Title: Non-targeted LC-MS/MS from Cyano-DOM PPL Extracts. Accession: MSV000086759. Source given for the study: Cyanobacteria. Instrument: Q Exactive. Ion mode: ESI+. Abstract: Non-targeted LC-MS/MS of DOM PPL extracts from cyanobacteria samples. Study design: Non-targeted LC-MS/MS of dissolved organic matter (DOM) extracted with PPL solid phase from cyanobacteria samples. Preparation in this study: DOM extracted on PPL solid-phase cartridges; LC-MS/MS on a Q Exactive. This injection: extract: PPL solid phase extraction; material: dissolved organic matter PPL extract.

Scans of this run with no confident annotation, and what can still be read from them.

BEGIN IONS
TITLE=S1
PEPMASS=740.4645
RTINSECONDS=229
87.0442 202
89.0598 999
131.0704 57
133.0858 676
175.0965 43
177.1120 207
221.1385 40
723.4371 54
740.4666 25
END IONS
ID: [M+NH4]+ of C32H66O17, probably HO-PEG16-OH, OCCOCCOCCOCCOCCOCCOCCOCCOCCOCCOCCOCCOCCOCCOCCOCCO. Class: Organooxygen compounds.
Structure candidates for C32H66O17 [M+NH4]+, most likely first: HO-PEG16-OH, OCCOCCOCCOCCOCCOCCOCCOCCOCCOCCOCCOCCOCCOCCOCCOCCO: 0.83 | none of these: 0.17
Peaks: 740.4666 = C32H70NO17+ precursor | 723.4371 = C32H67O17+ | 177.1120 = C8H17O4+ | 175.0965 = C8H15O4+ | 133.0858 = C6H13O3+ | 131.0704 = C6H11O3+ | 89.0598 = C4H9O2+ | 87.0442 = C4H7O2+

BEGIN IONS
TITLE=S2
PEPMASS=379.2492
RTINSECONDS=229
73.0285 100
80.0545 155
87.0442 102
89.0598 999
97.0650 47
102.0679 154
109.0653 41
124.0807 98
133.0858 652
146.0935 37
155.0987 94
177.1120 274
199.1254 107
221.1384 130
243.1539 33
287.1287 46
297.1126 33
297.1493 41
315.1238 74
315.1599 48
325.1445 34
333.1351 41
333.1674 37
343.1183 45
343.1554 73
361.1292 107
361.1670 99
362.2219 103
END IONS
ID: Tentative composition C22H35O5+.
Peaks: 109.0653 = C7H9O+ | 97.0650 = C6H9O+ | 87.0442 = C4H7O2+ | 73.0285 = C3H5O2+

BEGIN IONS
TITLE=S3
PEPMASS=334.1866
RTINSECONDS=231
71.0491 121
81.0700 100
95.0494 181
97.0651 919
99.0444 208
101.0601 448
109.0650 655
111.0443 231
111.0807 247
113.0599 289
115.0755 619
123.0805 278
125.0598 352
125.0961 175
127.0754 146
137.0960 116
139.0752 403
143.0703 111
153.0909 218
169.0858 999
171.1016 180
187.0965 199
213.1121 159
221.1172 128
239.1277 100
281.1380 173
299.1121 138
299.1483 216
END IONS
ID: C15H28NO7+; most likely C15H24O7 as [M+NH4]+. No structure assigned. A better scan would help confirm this.
Peaks: 299.1483 = C15H23O6+ | 281.1380 = C15H21O5+ | 239.1277 = C13H19O4+ | 221.1172 = C13H17O3+ | 213.1121 = C11H17O4+ | 187.0965 = C9H15O4+ | 171.1016 = C9H15O3+ | 169.0858 = C9H13O3+ | 153.0909 = C9H13O2+ | 143.0703 = C7H11O3+ | 139.0752 = C8H11O2+ | 137.0960 = C9H13O+ | 127.0754 = C7H11O2+ | 125.0961 = C8H13O+ | 125.0598 = C7H9O2+ | 123.0805 = C8H11O+ | 115.0755 = C6H11O2+ | 113.0599 = C6H9O2+ | 111.0807 = C7H11O+ | 111.0443 = C6H7O2+ | 109.0650 = C7H9O+ | 101.0601 = C5H9O2+ | 99.0444 = C5H7O2+ | 97.0651 = C6H9O+ | 95.0494 = C6H7O+ | 81.0700 = C6H9+ | 71.0491 = C4H7O+

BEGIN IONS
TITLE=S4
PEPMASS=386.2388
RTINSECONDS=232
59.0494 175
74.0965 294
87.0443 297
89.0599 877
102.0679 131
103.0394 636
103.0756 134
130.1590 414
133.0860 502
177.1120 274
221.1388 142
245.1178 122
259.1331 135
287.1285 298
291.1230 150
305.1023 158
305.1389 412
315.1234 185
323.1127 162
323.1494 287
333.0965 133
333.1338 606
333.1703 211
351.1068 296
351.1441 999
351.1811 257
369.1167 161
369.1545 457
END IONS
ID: Tentative composition C16H36NO9+. Much of the strong signal is not assigned to this ion.

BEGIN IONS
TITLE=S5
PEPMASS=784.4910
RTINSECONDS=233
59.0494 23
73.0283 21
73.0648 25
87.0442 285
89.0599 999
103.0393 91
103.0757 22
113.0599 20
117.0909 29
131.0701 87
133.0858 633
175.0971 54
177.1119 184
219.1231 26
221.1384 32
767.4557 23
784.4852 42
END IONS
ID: [M+NH4]+ of C34H70O18, probably HO-PEG17-OH, OCCOCCOCCOCCOCCOCCOCCOCCOCCOCCOCCOCCOCCOCCOCCOCCOCCO. Class: Organooxygen compounds.
Structure candidates for C34H70O18 [M+NH4]+, most likely first: HO-PEG17-OH, OCCOCCOCCOCCOCCOCCOCCOCCOCCOCCOCCOCCOCCOCCOCCOCCOCCO: 0.87 | none of these: 0.13
Peaks: 784.4852 = C34H74NO18+ precursor | 177.1119 = C8H17O4+ | 175.0971 = C8H15O4+ | 133.0858 = C6H13O3+ | 131.0701 = C6H11O3+ | 103.0393 = C4H7O3+ | 89.0599 = C4H9O2+ | 87.0442 = C4H7O2+

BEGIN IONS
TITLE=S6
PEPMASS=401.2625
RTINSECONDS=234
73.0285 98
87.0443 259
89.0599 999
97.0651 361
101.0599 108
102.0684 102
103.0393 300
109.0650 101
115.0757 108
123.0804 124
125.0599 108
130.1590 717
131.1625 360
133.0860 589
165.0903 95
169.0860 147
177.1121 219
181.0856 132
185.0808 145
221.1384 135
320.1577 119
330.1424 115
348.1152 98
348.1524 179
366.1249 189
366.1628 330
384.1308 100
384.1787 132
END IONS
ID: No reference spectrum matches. No confident formula. Fragments with one fitting formula: 130.1590 C8H20N+, 103.0393 C4H7O3+, 97.0651 C6H9O+, 89.0599 C4H9O2+, 87.0443 C4H7O2+, 73.0285 C3H5O2+. Often a marker: 89.0599 (polyethylene glycol unit); isomers are possible.

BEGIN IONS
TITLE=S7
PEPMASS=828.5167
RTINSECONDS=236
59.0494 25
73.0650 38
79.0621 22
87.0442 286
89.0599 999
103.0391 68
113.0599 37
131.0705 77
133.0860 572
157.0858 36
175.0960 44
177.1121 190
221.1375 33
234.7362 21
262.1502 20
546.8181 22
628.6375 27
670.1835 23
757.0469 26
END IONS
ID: Tentatively OCCOCCOCCOCCOCCOCCOCCOCCOCCOCCOCCOCCOCCOCCOCCOCCOCCOCCO (C36H74O19, [M+NH4]+).
Structure candidates for C36H74O19 [M+NH4]+, most likely first: OCCOCCOCCOCCOCCOCCOCCOCCOCCOCCOCCOCCOCCOCCOCCOCCOCCOCCO: 0.69 | none of these: 0.31
Peaks: 177.1121 = C8H17O4+ | 175.0960 = C8H15O4+ | 133.0860 = C6H13O3+ | 131.0705 = C6H11O3+ | 103.0391 = C4H7O3+ | 89.0599 = C4H9O2+ | 87.0442 = C4H7O2+

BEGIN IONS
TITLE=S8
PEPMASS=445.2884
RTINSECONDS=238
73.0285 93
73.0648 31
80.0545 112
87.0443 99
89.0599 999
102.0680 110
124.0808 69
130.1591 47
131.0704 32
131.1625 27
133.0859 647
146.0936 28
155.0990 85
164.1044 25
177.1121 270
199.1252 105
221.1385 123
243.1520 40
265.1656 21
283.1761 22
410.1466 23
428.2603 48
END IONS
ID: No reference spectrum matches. No confident formula. Fragments with one fitting formula: 89.0599 C4H9O2+, 87.0443 C4H7O2+, 73.0285 C3H5O2+. Often a marker: 89.0599 (polyethylene glycol unit); isomers are possible.

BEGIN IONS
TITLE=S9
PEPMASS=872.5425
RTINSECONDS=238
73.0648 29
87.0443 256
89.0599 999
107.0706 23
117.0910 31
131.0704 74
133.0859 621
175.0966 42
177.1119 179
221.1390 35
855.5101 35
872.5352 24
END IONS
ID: [M+NH4]+ of C38H78O20, probably OCCOCCOCCOCCOCCOCCOCCOCCOCCOCCOCCOCCOCCOCCOCCOCCOCCOCCOCCO.
Structure candidates for C38H78O20 [M+NH4]+, most likely first: OCCOCCOCCOCCOCCOCCOCCOCCOCCOCCOCCOCCOCCOCCOCCOCCOCCOCCOCCO: 0.73 | none of these: 0.27
Peaks: 872.5352 = C38H82NO20+ precursor | 177.1119 = C8H17O4+ | 175.0966 = C8H15O4+ | 133.0859 = C6H13O3+ | 131.0704 = C6H11O3+ | 89.0599 = C4H9O2+ | 87.0443 = C4H7O2+

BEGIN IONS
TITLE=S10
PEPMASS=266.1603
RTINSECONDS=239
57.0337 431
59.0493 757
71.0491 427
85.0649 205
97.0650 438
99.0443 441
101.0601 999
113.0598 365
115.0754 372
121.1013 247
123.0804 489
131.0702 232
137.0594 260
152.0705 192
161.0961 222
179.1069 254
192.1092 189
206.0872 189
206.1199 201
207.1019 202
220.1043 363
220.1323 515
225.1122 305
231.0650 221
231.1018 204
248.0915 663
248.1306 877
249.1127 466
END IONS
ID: Tentative composition C11H24NO6+.
Peaks: 152.0705 = C8H10NO2+ | 137.0594 = C8H9O2+ | 131.0702 = C6H11O3+ | 123.0804 = C8H11O+ | 121.1013 = C9H13+ | 115.0754 = C6H11O2+ | 113.0598 = C6H9O2+ | 101.0601 = C5H9O2+ | 99.0443 = C5H7O2+ | 97.0650 = C6H9O+ | 85.0649 = C5H9O+ | 71.0491 = C4H7O+ | 59.0493 = C3H7O+ | 57.0337 = C3H5O+

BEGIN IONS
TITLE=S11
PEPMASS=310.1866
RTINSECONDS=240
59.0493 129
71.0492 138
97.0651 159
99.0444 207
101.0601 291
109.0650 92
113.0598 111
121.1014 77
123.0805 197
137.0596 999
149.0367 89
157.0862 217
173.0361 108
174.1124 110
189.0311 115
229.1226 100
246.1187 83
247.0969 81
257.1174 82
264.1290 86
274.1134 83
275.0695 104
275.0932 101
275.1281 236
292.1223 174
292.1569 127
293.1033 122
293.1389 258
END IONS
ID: C13H28NO7+; most likely C13H24O7 as [M+NH4]+. No structure assigned. A better scan would help confirm this.
Peaks: 174.1124 = C8H16NO3+ | 157.0862 = C8H13O3+ | 137.0596 = C8H9O2+ | 123.0805 = C8H11O+ | 121.1014 = C9H13+ | 113.0598 = C6H9O2+ | 109.0650 = C7H9O+ | 101.0601 = C5H9O2+ | 99.0444 = C5H7O2+ | 97.0651 = C6H9O+ | 71.0492 = C4H7O+ | 59.0493 = C3H7O+

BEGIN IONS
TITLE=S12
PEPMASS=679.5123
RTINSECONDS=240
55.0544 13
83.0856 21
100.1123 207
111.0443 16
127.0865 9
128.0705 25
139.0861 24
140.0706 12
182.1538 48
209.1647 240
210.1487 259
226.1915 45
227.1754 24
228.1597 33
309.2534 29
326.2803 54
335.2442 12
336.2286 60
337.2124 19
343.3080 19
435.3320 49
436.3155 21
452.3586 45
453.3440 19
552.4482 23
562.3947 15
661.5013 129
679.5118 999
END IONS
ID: Tentatively O=C1CCCCC(=O)NCCCCCCNC(=O)CCCCC(=O)NCCCCCCNC(=O)CCCCC(=O)NCCCCCCN1 or a related isomer (C36H66N6O6, [M+H]+). Class: Lactams.
Structure candidates for C36H66N6O6 [M+H]+, most likely first: O=C1CCCCC(=O)NCCCCCCNC(=O)CCCCC(=O)NCCCCCCNC(=O)CCCCC(=O)NCCCCCCN1: 0.35 | none of these: 0.65
Peaks: 679.5118 = C36H67N6O6+ precursor | 661.5013 = C36H65N6O5+ | 562.3947 = C30H52N5O5+ | 552.4482 = C30H58N5O4+ | 453.3440 = C24H45N4O4+ | 452.3586 = C24H46N5O3+ | 343.3080 = C18H39N4O2+ | 336.2286 = C18H30N3O3+ | 326.2803 = C18H36N3O2+ | 309.2534 = C18H33N2O2+ | 228.1597 = C12H22NO3+ | 227.1754 = C12H23N2O2+ | 226.1915 = C12H24N3O+ | 210.1487 = C12H20NO2+ | 209.1647 = C12H21N2O+ | 182.1538 = C11H20NO+ | 140.0706 = C7H10NO2+ | 139.0861 = C7H11N2O+ | 128.0705 = C6H10NO2+ | 111.0443 = C6H7O2+ | 100.1123 = C6H14N+ | 83.0856 = C6H11+ | 55.0544 = C4H7+

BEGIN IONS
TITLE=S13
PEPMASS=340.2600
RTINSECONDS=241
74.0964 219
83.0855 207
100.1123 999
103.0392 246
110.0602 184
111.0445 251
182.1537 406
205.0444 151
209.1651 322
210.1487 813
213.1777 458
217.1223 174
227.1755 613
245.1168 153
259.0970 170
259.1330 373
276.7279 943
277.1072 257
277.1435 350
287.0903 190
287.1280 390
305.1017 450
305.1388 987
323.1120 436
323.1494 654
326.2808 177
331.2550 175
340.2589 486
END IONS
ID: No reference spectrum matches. No confident formula. Fragments with one fitting formula: 111.0445 C6H7O2+, 103.0392 C4H7O3+, 100.1123 C6H14N+, 83.0855 C6H11+, 74.0964 C4H12N+.

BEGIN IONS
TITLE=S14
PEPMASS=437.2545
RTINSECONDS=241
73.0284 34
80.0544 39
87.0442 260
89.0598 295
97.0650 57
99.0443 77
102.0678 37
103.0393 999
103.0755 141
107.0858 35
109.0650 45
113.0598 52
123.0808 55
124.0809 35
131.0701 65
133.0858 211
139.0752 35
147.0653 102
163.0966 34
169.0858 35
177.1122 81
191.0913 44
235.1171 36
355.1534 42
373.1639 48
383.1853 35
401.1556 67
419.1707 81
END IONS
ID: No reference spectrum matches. Tentative formulas, best first: C24H37O7+ (82% of fragment height). Fragments with one fitting formula: 123.0808 C8H11O+, 103.0393 C4H7O3+, 89.0598 C4H9O2+, 87.0442 C4H7O2+. Often a marker: 89.0598 (polyethylene glycol unit); isomers are possible.

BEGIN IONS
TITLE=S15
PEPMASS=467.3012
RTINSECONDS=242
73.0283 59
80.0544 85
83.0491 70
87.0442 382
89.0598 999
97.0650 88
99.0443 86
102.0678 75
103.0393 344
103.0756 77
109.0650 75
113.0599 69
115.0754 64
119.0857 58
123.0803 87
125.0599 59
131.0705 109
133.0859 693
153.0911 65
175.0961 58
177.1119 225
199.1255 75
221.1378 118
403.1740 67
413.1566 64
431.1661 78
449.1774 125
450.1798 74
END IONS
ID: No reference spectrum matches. Tentative formulas, best first: C26H43O7+ (81% of fragment height). Fragments with one fitting formula: 119.0857 C9H11+, 103.0393 C4H7O3+, 89.0598 C4H9O2+, 87.0442 C4H7O2+, 73.0283 C3H5O2+. Often a marker: 89.0598 (polyethylene glycol unit); isomers are possible.

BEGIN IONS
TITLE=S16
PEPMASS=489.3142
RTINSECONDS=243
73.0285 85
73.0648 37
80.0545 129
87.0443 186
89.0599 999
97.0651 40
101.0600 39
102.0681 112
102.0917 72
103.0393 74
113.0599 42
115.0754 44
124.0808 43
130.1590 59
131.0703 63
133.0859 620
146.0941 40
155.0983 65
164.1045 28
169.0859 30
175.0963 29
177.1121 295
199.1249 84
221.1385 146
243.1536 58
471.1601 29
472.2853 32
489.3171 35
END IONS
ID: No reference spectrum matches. No confident formula. Fragments with one fitting formula: 130.1590 C8H20N+, 103.0393 C4H7O3+, 102.0917 C5H12NO+, 89.0599 C4H9O2+, 87.0443 C4H7O2+, 73.0285 C3H5O2+. Often a marker: 89.0599 (polyethylene glycol unit); isomers are possible.

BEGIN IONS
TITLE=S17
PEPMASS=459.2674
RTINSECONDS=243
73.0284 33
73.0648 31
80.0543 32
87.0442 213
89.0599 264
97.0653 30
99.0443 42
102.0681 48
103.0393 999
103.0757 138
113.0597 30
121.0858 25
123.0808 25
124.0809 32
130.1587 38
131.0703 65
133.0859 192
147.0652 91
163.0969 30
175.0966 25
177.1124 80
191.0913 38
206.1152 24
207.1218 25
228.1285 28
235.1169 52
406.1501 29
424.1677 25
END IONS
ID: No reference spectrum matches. No confident formula. Fragments with one fitting formula: 103.0757 C5H11O2+, 103.0393 C4H7O3+, 89.0599 C4H9O2+, 87.0442 C4H7O2+. Often a marker: 89.0599 (polyethylene glycol unit); isomers are possible.

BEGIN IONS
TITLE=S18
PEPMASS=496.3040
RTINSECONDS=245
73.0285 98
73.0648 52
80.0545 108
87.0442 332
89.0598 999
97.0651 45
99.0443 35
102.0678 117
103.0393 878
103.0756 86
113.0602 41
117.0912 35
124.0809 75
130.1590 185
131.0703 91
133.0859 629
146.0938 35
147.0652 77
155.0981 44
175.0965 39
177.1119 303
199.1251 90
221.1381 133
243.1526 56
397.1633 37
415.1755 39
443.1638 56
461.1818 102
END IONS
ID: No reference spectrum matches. Tentative formulas, best first: C23H47NO8P+ (86% of fragment height). Fragments with one fitting formula: 130.1590 C8H20N+, 103.0393 C4H7O3+, 89.0598 C4H9O2+, 87.0442 C4H7O2+, 73.0285 C3H5O2+. Often a marker: 89.0598 (polyethylene glycol unit); isomers are possible.

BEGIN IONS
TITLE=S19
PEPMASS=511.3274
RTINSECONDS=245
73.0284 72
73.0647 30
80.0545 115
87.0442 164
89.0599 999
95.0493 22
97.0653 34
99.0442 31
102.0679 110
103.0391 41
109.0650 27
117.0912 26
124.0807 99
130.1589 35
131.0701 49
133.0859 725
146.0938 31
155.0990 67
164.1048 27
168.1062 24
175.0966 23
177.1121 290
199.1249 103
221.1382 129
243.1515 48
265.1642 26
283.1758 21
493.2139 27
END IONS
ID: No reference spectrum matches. No confident formula. Fragments with one fitting formula: 89.0599 C4H9O2+, 87.0442 C4H7O2+, 73.0284 C3H5O2+. Often a marker: 89.0599 (polyethylene glycol unit); isomers are possible.
